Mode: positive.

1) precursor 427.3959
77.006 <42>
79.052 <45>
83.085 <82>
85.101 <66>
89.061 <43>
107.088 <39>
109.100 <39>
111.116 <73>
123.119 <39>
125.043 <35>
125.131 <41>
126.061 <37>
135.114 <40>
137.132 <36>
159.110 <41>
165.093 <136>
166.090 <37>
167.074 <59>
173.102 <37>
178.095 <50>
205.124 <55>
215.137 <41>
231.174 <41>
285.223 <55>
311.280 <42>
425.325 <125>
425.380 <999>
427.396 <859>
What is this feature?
By mass alone: 85.101 C6H13+, 83.085 C6H11+. Tentative formulas, best first: C30H51O+ 0.34. Eluted at 8.6 min.

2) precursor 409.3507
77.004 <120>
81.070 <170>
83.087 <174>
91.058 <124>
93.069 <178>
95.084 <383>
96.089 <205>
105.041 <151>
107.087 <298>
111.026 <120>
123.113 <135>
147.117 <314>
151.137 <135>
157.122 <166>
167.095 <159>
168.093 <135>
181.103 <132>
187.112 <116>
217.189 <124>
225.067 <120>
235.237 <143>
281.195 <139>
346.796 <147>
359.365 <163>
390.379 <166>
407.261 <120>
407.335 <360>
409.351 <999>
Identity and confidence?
By mass alone: 147.117 C11H15+, 81.070 C6H9+. Eluted at 8.2 min.

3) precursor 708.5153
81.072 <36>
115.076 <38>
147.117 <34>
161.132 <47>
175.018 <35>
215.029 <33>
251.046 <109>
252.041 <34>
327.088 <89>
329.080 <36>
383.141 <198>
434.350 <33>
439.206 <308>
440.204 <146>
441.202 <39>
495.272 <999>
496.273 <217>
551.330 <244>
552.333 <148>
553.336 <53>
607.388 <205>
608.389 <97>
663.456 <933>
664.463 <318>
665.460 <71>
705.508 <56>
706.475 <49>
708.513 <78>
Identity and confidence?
Precursor loses C2H7N to 663.456. Tentative formulas, best first: C37H75NO9P+ 0.19. Eluted at 9.3 min.

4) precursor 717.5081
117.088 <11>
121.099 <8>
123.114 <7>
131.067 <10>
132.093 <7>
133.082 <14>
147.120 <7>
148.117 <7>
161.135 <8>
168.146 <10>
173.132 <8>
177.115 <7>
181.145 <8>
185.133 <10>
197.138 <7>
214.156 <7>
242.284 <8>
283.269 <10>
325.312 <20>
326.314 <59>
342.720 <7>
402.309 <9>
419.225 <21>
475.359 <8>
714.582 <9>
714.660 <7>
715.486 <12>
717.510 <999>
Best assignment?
By mass alone: 173.132 C13H17+. Eluted at 6.8 min.

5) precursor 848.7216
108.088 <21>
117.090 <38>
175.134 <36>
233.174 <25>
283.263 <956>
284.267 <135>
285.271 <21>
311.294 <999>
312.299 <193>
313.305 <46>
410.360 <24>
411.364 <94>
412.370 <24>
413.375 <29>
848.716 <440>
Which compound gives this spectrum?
Tentatively CCCCCCCCCCCCCCCCCC(=O)OCCOCCOCCOCCOCCOCCOCCOC(=O)CCCCCCCCCCCCCCC or a related isomer (C48H94O10, [M+NH4]+). Likely class: Glycerolipids. Confidence 0.53. Eluted at 8.1 min.
Chance of each structure for C48H94O10 [M+NH4]+: CCCCCCCCCCCCCCCCCC(=O)OCCOCCOCCOCCOCCOCCOCCOC(=O)CCCCCCCCCCCCCCC 45%; not listed 55%
Peak assignments: 283.263 C18H35O2+; 311.294 C20H39O2+; 411.364 C29H47O+; 848.716 C48H98NO10+ precursor

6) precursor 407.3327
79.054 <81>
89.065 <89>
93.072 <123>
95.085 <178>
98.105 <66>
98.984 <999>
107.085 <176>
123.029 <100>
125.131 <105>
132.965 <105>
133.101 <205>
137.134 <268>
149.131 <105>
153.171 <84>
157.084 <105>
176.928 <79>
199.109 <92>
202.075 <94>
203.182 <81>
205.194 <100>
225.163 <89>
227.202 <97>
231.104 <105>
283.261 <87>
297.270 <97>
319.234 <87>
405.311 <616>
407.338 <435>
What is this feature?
By mass alone: 133.101 C10H13+, 125.131 C9H17+, 107.085 C8H11+, 95.085 C7H11+, 79.054 C6H7+. Eluted at 7.5 min.

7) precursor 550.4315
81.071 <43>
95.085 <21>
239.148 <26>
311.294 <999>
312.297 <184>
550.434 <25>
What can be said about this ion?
Tentative formulas, best first: C29H60NO8+ 0.36. Eluted at 7.2 min.

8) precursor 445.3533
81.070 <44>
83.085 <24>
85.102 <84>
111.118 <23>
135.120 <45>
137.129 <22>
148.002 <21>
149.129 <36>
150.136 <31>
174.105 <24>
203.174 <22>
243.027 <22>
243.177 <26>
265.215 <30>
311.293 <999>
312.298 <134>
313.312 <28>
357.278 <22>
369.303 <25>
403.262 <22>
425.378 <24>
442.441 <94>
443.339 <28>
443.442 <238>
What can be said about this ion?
Tentative composition C25H49O6+. Confidence 0.56. Eluted at 7.4 min.
Peak assignments: 81.070 C6H9+; 311.293 C20H39O2+ (loss of C5H10O4)

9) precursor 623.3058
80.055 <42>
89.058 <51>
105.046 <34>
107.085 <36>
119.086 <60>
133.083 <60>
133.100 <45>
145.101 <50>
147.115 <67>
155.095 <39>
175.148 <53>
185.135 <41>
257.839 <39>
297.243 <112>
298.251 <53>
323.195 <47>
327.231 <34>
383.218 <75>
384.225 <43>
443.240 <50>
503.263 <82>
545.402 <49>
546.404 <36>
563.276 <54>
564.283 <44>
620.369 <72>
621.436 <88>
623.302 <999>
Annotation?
Precursor loses C6H12O6 to 443.240. By mass alone: 145.101 C11H13+, 119.086 C9H11+, 107.085 C8H11+. Eluted at 4.2 min.

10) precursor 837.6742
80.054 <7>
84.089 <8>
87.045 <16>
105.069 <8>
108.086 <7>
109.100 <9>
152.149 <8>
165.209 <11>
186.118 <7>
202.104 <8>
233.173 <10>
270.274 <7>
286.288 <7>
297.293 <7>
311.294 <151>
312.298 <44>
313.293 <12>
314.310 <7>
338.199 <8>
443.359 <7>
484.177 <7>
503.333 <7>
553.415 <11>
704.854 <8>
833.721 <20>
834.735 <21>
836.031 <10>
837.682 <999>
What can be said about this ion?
Tentative composition C48H94NaO9+. Another ion of the same compound would help confirm this. Confidence 0.63. Eluted at 11.9 min.
Peak assignments: 87.045 C4H7O2+; 105.069 C8H9+; 109.100 C8H13+; 311.294 C20H39O2+; 837.682 C48H94NaO9+ precursor

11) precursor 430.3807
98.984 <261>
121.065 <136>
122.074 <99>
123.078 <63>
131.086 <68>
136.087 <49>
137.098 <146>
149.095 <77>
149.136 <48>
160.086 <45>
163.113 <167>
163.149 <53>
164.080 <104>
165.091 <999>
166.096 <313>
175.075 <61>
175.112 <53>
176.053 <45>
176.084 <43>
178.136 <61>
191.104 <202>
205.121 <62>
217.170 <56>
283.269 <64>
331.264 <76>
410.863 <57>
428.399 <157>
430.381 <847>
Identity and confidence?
By mass alone: 131.086 C10H11+, 121.065 C8H9O+. Eluted at 9.1 min.

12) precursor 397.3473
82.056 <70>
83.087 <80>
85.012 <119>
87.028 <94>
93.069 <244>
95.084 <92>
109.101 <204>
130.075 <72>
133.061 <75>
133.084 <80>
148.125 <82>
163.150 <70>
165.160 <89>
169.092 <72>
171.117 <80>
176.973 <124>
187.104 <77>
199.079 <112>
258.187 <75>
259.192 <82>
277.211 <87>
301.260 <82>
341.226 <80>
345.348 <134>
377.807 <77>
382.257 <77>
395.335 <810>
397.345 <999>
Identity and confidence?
Tentative composition C28H45O+. Eluted at 8.0 min.

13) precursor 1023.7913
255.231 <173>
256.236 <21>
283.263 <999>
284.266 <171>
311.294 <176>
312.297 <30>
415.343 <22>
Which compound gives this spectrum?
Tentative composition C56H111O15+. Confidence 0.66. Eluted at 9.1 min.
Chance of each structure for C56H110O15 [M+H]+: CCCCCCCCCCCCCCCC(=O)OCCOCCOCCOCCOCCOCCOCCOCCOCCOCCOCCOCCOC(=O)CCCCCCCCCCCCCCC 48%; not listed 52%
Peak assignments: 255.231 C16H31O2+; 283.263 C18H35O2+; 311.294 C20H39O2+

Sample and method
Organism or sample type: Homo sapiens
Mass spectrometer: maXis
Method: RP C18 LC-MS/MS positive, maXis qTOF
Material: feces (swab extract)
Extract: 90% ethanol
Data set: AMG 500 antibiotics 09222016
Keywords: Fecal, American Gut, antibiotic
MassIVE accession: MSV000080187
